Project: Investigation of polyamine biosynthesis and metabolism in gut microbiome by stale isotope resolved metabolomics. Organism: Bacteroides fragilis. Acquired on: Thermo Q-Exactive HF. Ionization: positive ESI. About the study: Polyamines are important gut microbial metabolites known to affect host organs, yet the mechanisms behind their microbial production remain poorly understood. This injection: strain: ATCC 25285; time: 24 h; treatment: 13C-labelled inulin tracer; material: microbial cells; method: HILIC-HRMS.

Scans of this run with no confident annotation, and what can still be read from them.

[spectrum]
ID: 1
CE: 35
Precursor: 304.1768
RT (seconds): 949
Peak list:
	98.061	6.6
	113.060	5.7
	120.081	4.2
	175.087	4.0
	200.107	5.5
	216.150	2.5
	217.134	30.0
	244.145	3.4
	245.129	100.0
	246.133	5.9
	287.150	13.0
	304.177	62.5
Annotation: Mass differences fit NH3 to 287.150. Likely N=C(N)NCCCC1NC(=O)C(Cc2ccccc2)NC1=O or a close isomer (C15H21N5O2, [M+H]+). Likely class: Carboxylic acids and derivatives. Confidence 0.75.
Structure candidates for C15H21N5O2 [M+H]+, most likely first: 75% N=C(N)NCCCC1NC(=O)C(Cc2ccccc2)NC1=O; 25% other

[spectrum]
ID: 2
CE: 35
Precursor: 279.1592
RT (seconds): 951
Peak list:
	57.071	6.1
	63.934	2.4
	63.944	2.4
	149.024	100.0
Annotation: [M+H]+ of C16H22O4; a weak lead is Dibutyl phthalate, CCCCOC(=O)c1ccccc1C(=O)OCCCC or something close to it. Likely class: Benzene and substituted derivatives. Confidence 0.53.
Structure candidates for C16H22O4 [M+H]+, most likely first: 53% Dibutyl phthalate, CCCCOC(=O)c1ccccc1C(=O)OCCCC; 13% Diisobutyl phthalate, CC(C)COC(=O)c1ccccc1C(=O)OCC(C)C; 34% other

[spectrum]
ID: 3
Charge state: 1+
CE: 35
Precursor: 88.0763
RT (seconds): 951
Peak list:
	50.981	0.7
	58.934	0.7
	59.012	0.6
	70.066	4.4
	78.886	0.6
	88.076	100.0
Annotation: Mass differences fit H2O to 70.066. Fragments with one fitting formula: 70.066 C4H8N+. Possible markers: 70.066 (proline immonium).

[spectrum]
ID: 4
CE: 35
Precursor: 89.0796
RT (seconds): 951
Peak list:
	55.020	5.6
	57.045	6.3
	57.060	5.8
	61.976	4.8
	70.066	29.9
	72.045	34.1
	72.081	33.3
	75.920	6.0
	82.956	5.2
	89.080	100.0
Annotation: Unassigned.

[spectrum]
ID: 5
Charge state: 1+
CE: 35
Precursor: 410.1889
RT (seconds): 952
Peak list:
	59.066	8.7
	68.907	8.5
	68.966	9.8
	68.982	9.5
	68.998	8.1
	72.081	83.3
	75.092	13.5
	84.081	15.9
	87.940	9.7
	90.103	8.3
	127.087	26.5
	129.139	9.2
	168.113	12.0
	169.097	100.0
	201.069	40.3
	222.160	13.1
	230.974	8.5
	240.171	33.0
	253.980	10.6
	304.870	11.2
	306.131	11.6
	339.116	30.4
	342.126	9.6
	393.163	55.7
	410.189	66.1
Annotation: Mass differences fit NH3 to 393.163. Best ion formula, uncertain: C15H32N5O4S2+. Confidence 0.57.
Structure candidates for C15H31N5O4S2 [M+H]+, most likely first: 19% CC(=O)NC(CSSCC(N)C(=O)O)C(=O)NCCCNCCCCN (in silico); 81% other

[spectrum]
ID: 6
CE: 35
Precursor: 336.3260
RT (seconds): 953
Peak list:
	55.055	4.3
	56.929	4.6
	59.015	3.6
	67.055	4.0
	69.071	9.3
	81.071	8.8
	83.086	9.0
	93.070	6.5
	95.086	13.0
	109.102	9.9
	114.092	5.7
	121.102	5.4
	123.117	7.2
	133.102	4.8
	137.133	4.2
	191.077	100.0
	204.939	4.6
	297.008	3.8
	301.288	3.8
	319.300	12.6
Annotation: Mass differences fit NH3 to 319.300. Best ion formula, uncertain: C22H42NO+. Some main peaks are unassigned, so the spectrum may be mixed.

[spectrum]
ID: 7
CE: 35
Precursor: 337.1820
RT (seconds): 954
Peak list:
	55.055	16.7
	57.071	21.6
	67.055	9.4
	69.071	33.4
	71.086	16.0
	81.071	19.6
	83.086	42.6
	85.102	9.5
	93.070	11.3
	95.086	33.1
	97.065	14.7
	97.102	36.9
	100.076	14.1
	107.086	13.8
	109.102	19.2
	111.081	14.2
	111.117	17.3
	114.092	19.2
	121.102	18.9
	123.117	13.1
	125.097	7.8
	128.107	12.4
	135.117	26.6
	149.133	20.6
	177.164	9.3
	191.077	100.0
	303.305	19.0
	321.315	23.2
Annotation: Fragments with one fitting formula: 97.102 C7H13+, 83.086 C6H11+, 69.071 C5H9+.

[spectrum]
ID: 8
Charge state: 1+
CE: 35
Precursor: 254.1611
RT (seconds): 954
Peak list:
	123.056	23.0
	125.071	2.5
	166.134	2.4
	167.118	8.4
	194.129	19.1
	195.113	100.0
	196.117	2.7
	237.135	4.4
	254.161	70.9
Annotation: [M+H]+ of C11H19N5O2; a weak lead is Verpacamide A, NC(N)=NCCCC1NC(=O)C2CCCN2C1=O or something close to it. Likely class: Carboxylic acids and derivatives. Confidence 0.59.
Structure candidates for C11H19N5O2 [M+H]+, most likely first: 59% Verpacamide A, NC(N)=NCCCC1NC(=O)C2CCCN2C1=O; 41% other
